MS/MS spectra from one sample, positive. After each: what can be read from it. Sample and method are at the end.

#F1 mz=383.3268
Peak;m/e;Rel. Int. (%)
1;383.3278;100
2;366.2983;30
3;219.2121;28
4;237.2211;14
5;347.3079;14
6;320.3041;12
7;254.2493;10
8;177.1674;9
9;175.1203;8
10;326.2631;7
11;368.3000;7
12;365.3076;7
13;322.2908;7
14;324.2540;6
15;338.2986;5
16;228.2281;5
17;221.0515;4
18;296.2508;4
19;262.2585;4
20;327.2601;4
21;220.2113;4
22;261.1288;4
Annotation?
Best ion formula, uncertain: C22H43N2O3+. It comes off at 354 s.

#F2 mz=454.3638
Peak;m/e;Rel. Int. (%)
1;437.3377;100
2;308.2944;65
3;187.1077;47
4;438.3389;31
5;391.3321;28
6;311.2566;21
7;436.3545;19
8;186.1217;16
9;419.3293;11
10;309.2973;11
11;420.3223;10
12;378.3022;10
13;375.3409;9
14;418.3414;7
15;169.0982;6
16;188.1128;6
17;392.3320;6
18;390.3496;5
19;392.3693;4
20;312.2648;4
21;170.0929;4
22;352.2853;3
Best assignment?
Ion C25H48N3O4+, likely [M+H]+ of C25H47N3O4; structure open. Estimated probability 0.82. It comes off at 358 s.
Peaks: 437.3377: C25H45N2O4+; 436.3545: C25H46N3O3+; 420.3223: C24H42N3O3+; 418.3414: C25H44N3O2+; 391.3321: C24H43N2O2+; 308.2944: C20H38NO+; 187.1077: C8H15N2O3+

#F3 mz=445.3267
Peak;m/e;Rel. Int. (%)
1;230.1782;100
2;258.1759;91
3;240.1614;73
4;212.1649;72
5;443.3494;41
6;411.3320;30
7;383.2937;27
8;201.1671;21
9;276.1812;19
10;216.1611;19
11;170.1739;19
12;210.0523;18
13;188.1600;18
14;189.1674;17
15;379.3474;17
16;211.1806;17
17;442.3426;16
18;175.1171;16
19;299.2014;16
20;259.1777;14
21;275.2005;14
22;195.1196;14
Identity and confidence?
Best ion formula, uncertain: C23H45N2O6+. It comes off at 359 s.

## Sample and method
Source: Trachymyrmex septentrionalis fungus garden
MS platform: maXis
Extract: dichloromethane/methanol
Method: C18 reversed phase, ESI, maXis Q-TOF
Material: fungus garden
Data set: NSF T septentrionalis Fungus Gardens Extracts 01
